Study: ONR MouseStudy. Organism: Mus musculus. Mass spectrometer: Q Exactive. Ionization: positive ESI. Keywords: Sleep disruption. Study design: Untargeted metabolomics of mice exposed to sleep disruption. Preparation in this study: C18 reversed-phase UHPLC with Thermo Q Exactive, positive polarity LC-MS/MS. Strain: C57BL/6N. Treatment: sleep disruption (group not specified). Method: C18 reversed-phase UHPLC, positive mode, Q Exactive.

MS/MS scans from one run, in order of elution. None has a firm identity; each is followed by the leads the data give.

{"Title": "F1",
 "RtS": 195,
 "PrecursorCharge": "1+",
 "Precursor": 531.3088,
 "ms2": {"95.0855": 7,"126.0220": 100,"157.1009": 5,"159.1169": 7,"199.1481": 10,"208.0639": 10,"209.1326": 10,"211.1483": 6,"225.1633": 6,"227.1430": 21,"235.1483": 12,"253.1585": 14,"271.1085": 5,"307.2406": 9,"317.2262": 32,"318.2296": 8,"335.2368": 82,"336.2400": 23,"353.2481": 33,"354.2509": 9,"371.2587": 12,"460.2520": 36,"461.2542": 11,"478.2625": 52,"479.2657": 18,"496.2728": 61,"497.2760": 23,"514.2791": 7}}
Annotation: Ion formula probably C26H47N2O7S+. Estimated probability 0.67.
Candidates for C26H43NO7S [M+NH4]+, with the chance of each: CC(CCC(=O)NCCS(=O)(=O)O)C1CCC2C3C(=O)C(O)C4CC(O)CCC4(C)C3CCC12C (in silico) (14%) | other (86%)
Peak assignments: 496.2728: C26H42NO6S+ | 478.2625: C26H40NO5S+ | 460.2520: C26H38NO4S+ | 371.2587: C24H35O3+ | 271.1085: C15H15N2O3+ | 227.1430: C16H19O+ | 225.1633: C17H21+ | 211.1483: C16H19+ | 208.0639: C7H14NO4S+ | 199.1481: C15H19+ | 159.1169: C12H15+ | 157.1009: C12H13+ | 126.0220: C2H8NO3S+ | 95.0855: C7H11+

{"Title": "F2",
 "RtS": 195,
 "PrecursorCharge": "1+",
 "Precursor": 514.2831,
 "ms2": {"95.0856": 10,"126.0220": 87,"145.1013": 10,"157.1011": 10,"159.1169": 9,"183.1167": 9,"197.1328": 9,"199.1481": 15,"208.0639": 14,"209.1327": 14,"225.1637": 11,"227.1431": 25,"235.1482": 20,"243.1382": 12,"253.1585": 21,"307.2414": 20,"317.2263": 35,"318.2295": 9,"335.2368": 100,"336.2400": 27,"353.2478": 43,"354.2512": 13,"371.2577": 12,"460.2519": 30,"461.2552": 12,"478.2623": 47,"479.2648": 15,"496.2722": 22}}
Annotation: [M+H]+ of C26H43NO7S; best candidate, uncertain: 7-oxo-taurodeoxycholate, CC(CCC(=O)NCCS(=O)(=O)O)C1CCC2C3C(=O)CC4CC(O)CCC4(C)C3CC(O)C12C. Class: Steroids and steroid derivatives. Estimated probability 0.53.
Candidates for C26H43NO7S [M+H]+, with the chance of each: 7-oxo-taurodeoxycholate, CC(CCC(=O)NCCS(=O)(=O)O)C1CCC2C3C(=O)CC4CC(O)CCC4(C)C3CC(O)C12C (53%) | other (47%)
Peak assignments: 496.2722: C26H42NO6S+ | 478.2623: C26H40NO5S+ | 460.2519: C26H38NO4S+ | 371.2577: C24H35O3+ | 353.2478: C24H33O2+ | 335.2368: C24H31O+ | 317.2263: C24H29+ | 307.2414: C23H31+ | 253.1585: C18H21O+ | 243.1382: C16H19O2+ | 235.1482: C18H19+ | 227.1431: C16H19O+ | 225.1637: C17H21+ | 209.1327: C16H17+ | 208.0639: C7H14NO4S+ | 199.1481: C15H19+ | 197.1328: C15H17+ | 183.1167: C14H15+ | 159.1169: C12H15+ | 157.1011: C12H13+ | 145.1013: C11H13+ | 126.0220: C2H8NO3S+ | 95.0856: C7H11+

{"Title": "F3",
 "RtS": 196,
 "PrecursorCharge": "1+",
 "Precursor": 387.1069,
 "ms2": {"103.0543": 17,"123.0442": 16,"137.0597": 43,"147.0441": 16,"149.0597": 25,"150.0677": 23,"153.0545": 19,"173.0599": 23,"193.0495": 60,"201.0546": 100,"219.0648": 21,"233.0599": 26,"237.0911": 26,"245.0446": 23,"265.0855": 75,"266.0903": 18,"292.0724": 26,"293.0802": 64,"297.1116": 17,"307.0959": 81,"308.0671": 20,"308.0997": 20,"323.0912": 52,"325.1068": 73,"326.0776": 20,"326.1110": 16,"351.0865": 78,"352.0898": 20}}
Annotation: Tentatively DCA-CC, COc1cc(C2Oc3c(OC)cc(C=CC(=O)O)cc3C2C(=O)O)ccc1O or a related isomer (C20H18O8, [M+H]+). Estimated probability 0.69.
Candidates for C20H18O8 [M+H]+, with the chance of each: DCA-CC, COc1cc(C2Oc3c(OC)cc(C=CC(=O)O)cc3C2C(=O)O)ccc1O (15%) | COc1cc(C=C(C(=O)O)C(=Cc2ccc(O)c(OC)c2)C(=O)O)ccc1O (12%) | other (73%)
Peak assignments: 351.0865: C20H15O6+ | 326.0776: C18H14O6+• | 325.1068: C19H17O5+ | 323.0912: C19H15O5+ | 308.0671: C18H12O5+• | 307.0959: C19H15O4+ | 297.1116: C18H17O4+ | 293.0802: C18H13O4+ | 292.0724: C18H12O4+• | 265.0855: C17H13O3+ | 245.0446: C13H9O5+ | 237.0911: C16H13O2+ | 233.0599: C16H9O2+ | 219.0648: C12H11O4+ | 201.0546: C12H9O3+ | 193.0495: C10H9O4+ | 173.0599: C11H9O2+ | 153.0545: C8H9O3+ | 150.0677: C9H10O2+• | 149.0597: C9H9O2+ | 147.0441: C9H7O2+ | 137.0597: C8H9O2+ | 123.0442: C7H7O2+ | 103.0543: C8H7+

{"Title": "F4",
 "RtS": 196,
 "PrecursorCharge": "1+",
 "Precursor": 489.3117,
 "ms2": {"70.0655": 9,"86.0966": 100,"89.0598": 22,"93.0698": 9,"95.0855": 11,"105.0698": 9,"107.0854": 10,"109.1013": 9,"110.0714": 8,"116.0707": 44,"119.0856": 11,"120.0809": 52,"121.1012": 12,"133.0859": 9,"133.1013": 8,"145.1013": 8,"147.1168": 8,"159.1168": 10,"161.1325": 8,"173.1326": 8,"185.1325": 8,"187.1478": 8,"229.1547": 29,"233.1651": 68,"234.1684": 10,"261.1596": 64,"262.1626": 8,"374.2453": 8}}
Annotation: By mass alone: 173.1326 C13H17+, 161.1325 C12H17+, 159.1168 C12H15+, 147.1168 C11H15+, 145.1013 C11H13+, 133.1013 C10H13+, 121.1012 C9H13+, 120.0809 C8H10N+, 119.0856 C9H11+, 116.0707 C5H10NO2+, 109.1013 C8H13+, 107.0854 C8H11+, 105.0698 C8H9+, 95.0855 C7H11+, 93.0698 C7H9+, 89.0598 C4H9O2+, 86.0966 C5H12N+, 70.0655 C4H8N+. Formula candidates: C31H41N2O3+ (97% of fragment height).

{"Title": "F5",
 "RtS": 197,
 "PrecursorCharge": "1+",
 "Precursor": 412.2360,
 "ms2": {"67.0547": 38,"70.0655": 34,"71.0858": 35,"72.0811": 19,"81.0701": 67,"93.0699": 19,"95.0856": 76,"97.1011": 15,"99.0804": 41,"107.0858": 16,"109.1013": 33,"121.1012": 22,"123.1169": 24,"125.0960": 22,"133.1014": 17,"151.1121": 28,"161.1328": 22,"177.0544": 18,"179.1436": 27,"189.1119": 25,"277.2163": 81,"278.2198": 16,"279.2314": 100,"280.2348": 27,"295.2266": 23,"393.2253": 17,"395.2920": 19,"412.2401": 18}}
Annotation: Ion formula C18H38NO7S+; adduct and structure open. Estimated probability 0.90.
Peak assignments: 412.2401: C18H38NO7S+ precursor | 189.1119: C9H17O4+ | 179.1436: C12H19O+ | 177.0544: C10H9O3+ | 161.1328: C12H17+ | 151.1121: C10H15O+ | 133.1014: C10H13+ | 125.0960: C8H13O+ | 123.1169: C9H15+ | 121.1012: C9H13+ | 109.1013: C8H13+ | 107.0858: C8H11+ | 99.0804: C6H11O+ | 97.1011: C7H13+ | 95.0856: C7H11+ | 93.0699: C7H9+ | 81.0701: C6H9+ | 71.0858: C5H11+ | 67.0547: C5H7+

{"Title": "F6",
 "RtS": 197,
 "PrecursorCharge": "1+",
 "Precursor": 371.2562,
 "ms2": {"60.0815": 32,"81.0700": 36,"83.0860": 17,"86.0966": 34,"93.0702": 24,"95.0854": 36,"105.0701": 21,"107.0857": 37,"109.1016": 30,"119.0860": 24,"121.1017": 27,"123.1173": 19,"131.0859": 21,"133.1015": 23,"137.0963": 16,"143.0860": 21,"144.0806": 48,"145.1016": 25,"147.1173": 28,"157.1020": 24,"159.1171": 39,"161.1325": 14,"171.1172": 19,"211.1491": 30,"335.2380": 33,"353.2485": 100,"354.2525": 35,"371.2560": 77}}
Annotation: By mass alone: 171.1172 C13H15+, 161.1325 C12H17+, 159.1171 C12H15+, 157.1020 C12H13+, 147.1173 C11H15+, 145.1016 C11H13+, 144.0806 C10H10N+, 143.0860 C11H11+, 137.0963 C9H13O+, 133.1015 C10H13+, 131.0859 C10H11+, 123.1173 C9H15+, 121.1017 C9H13+, 119.0860 C9H11+, 109.1016 C8H13+, 107.0857 C8H11+, 105.0701 C8H9+, 95.0854 C7H11+, 93.0702 C7H9+, 86.0966 C5H12N+, 83.0860 C6H11+, 81.0700 C6H9+, 60.0815 C3H10N+.

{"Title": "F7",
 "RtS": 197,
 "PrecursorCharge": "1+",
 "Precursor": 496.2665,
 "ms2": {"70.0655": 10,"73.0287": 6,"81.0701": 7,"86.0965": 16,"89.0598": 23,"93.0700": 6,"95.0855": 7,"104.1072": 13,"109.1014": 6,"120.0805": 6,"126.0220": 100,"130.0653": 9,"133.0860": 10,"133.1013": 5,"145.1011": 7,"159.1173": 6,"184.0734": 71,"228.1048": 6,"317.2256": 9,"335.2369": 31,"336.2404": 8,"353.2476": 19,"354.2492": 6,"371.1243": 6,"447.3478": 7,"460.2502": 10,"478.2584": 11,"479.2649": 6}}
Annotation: By mass alone: 159.1173 C12H15+, 145.1011 C11H13+, 133.1013 C10H13+, 133.0860 C6H13O3+, 130.0653 C9H8N+, 120.0805 C8H10N+, 109.1014 C8H13+, 104.1072 C5H14NO+, 95.0855 C7H11+, 93.0700 C7H9+, 89.0598 C4H9O2+, 86.0965 C5H12N+, 81.0701 C6H9+, 73.0287 C3H5O2+, 70.0655 C4H8N+. Formula candidates: C21H42N3O8S+ (97% of fragment height).

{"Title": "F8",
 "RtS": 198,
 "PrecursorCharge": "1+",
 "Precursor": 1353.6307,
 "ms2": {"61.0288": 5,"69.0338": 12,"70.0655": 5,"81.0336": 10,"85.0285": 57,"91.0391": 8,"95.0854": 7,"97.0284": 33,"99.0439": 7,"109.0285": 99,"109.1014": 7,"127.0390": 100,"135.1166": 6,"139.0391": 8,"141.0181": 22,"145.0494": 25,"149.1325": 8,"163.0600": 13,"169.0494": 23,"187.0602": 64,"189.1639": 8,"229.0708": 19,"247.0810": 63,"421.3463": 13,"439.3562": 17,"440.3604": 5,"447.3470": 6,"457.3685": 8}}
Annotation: Ion formula probably C63H101O31+. Estimated probability 0.78.
Peak assignments: 457.3685: C30H49O3+ | 447.3470: C28H47O4+ | 439.3562: C30H47O2+ | 421.3463: C30H45O+ | 247.0810: C10H15O7+ | 229.0708: C10H13O6+ | 189.1639: C14H21+ | 187.0602: C8H11O5+ | 169.0494: C8H9O4+ | 163.0600: C6H11O5+ | 149.1325: C11H17+ | 145.0494: C6H9O4+ | 141.0181: C6H5O4+ | 139.0391: C7H7O3+ | 135.1166: C10H15+ | 127.0390: C6H7O3+ | 109.1014: C8H13+ | 109.0285: C6H5O2+ | 99.0439: C5H7O2+ | 97.0284: C5H5O2+ | 95.0854: C7H11+ | 91.0391: C3H7O3+ | 85.0285: C4H5O2+ | 81.0336: C5H5O+ | 69.0338: C4H5O+ | 61.0288: C2H5O2+

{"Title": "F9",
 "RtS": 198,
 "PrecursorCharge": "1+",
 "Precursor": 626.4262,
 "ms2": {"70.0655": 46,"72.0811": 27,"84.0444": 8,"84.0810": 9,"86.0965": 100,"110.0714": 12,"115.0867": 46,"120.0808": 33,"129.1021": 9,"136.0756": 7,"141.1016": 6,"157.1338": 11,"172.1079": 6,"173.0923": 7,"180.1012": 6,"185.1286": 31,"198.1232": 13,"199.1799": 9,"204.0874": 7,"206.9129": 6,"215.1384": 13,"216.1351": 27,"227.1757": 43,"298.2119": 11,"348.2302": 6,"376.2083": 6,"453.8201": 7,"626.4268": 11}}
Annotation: Ion formula probably C30H56N7O7+. A better scan would help confirm this. Estimated probability 0.62.
Peak assignments: 626.4268: C30H56N7O7+ precursor | 376.2083: C16H30N3O7+ | 298.2119: C15H28N3O3+ | 227.1757: C12H23N2O2+ | 216.1351: C9H18N3O3+ | 215.1384: C10H19N2O3+ | 199.1799: C11H23N2O+ | 198.1232: C9H16N3O2+ | 185.1286: C9H17N2O2+ | 180.1012: C10H14NO2+ | 173.0923: C7H13N2O3+ | 172.1079: C7H14N3O2+ | 157.1338: C8H17N2O+ | 141.1016: C7H13N2O+ | 136.0756: C8H10NO+ | 129.1021: C6H13N2O+ | 120.0808: C8H10N+ | 115.0867: C5H11N2O+ | 110.0714: C5H8N3+ | 86.0965: C5H12N+ | 84.0810: C5H10N+ | 84.0444: C4H6NO+ | 72.0811: C4H10N+ | 70.0655: C4H8N+

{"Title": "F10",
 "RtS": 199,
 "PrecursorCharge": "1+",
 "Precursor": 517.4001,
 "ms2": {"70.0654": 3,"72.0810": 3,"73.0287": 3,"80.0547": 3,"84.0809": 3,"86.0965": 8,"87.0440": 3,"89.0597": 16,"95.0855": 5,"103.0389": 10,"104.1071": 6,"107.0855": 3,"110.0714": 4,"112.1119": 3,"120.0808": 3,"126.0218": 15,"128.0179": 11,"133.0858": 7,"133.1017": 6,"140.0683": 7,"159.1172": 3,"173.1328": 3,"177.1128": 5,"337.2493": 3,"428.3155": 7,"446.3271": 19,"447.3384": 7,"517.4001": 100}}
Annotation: By mass alone: 173.1328 C13H17+, 159.1172 C12H15+, 133.1017 C10H13+, 120.0808 C8H10N+, 112.1119 C7H14N+, 107.0855 C8H11+, 104.1071 C5H14NO+, 103.0389 C4H7O3+, 95.0855 C7H11+, 89.0597 C4H9O2+, 87.0440 C4H7O2+, 86.0965 C5H12N+, 84.0809 C5H10N+, 73.0287 C3H5O2+, 72.0810 C4H10N+, 70.0654 C4H8N+.

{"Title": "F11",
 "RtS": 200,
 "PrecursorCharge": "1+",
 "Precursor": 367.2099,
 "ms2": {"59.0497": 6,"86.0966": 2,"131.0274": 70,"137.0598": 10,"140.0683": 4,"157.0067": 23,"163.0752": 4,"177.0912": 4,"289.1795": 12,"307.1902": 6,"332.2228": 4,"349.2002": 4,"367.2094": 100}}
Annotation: Ion formula C20H31O6+; adduct and structure open. A better scan would help confirm this.

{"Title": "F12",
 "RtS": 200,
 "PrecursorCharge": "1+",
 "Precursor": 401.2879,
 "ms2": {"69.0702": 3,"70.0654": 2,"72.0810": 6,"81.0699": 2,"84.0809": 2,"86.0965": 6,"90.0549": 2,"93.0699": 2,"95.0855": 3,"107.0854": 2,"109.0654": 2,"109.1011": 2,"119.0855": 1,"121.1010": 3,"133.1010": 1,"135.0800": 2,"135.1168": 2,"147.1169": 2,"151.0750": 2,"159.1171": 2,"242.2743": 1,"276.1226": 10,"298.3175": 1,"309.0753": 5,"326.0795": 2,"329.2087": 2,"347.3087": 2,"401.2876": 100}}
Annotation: By mass alone: 159.1171 C12H15+, 147.1169 C11H15+, 135.1168 C10H15+, 133.1010 C10H13+, 121.1010 C9H13+, 119.0855 C9H11+, 109.1011 C8H13+, 109.0654 C7H9O+, 107.0854 C8H11+, 95.0855 C7H11+, 93.0699 C7H9+, 90.0549 C3H8NO2+, 86.0965 C5H12N+, 84.0809 C5H10N+, 81.0699 C6H9+, 72.0810 C4H10N+, 70.0654 C4H8N+, 69.0702 C5H9+.

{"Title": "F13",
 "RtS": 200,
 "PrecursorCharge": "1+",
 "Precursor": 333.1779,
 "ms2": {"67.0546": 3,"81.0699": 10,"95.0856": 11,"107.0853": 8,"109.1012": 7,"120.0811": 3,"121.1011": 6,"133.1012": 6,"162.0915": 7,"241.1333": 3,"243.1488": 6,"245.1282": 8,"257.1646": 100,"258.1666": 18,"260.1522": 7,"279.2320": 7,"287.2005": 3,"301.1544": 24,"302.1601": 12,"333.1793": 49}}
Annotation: Ion formula probably C16H26N2NaO4+. The call may need more than this one scan. Estimated probability 0.68.
Peak assignments: 333.1793: C16H26N2NaO4+ precursor | 302.1601: C15H23N2NaO3+• | 257.1646: C16H21N2O+ | 245.1282: C14H17N2O2+ | 243.1488: C15H19N2O+ | 162.0915: C10H12NO+ | 133.1012: C10H13+ | 121.1011: C9H13+ | 109.1012: C8H13+ | 107.0853: C8H11+ | 95.0856: C7H11+ | 81.0699: C6H9+

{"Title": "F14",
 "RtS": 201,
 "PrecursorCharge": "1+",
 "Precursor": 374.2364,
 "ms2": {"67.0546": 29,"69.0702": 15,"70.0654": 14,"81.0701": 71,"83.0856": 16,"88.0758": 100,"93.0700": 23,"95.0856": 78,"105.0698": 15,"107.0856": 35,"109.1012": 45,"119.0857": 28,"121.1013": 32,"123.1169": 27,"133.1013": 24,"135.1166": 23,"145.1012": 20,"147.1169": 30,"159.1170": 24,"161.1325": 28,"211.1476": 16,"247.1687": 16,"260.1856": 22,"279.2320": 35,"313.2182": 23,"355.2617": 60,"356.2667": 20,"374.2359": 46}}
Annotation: Formula candidates: C19H36NO4S+ (90% of fragment height). The first would be C19H35NO4S as [M+H]+. Assuming C19H36NO4S+: peaks explained: 313.2182 C18H33O2S+, 279.2320 C18H31O2+, 260.1856 C13H26NO4+, 247.1687 C16H23O2+, 211.1476 C16H19+, 161.1325 C12H17+, 159.1170 C12H15+, 147.1169 C11H15+, 145.1012 C11H13+, 135.1166 C10H15+, 133.1013 C10H13+, 123.1169 C9H15+, 121.1013 C9H13+, 119.0857 C9H11+, 109.1012 C8H13+, 107.0856 C8H11+, 105.0698 C8H9+, 95.0856 C7H11+, 93.0700 C7H9+, 88.0758 C4H10NO+, 83.0856 C6H11+, 81.0701 C6H9+, 70.0654 C4H8N+, 69.0702 C5H9+, 67.0546 C5H7+.

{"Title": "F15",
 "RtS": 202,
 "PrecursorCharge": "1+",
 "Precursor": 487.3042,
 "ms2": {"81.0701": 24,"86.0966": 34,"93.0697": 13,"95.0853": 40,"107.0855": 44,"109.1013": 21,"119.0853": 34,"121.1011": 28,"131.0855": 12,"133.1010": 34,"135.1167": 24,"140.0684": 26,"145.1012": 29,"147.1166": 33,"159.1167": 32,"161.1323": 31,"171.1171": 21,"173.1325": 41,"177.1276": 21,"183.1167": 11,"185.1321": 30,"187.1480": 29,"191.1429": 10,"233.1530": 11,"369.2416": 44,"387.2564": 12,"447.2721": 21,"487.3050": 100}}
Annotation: By mass alone: 173.1325 C13H17+, 171.1171 C13H15+, 161.1323 C12H17+, 159.1167 C12H15+, 147.1166 C11H15+, 145.1012 C11H13+, 135.1167 C10H15+, 133.1010 C10H13+, 131.0855 C10H11+, 121.1011 C9H13+, 119.0853 C9H11+, 109.1013 C8H13+, 107.0855 C8H11+, 95.0853 C7H11+, 93.0697 C7H9+, 86.0966 C5H12N+, 81.0701 C6H9+.
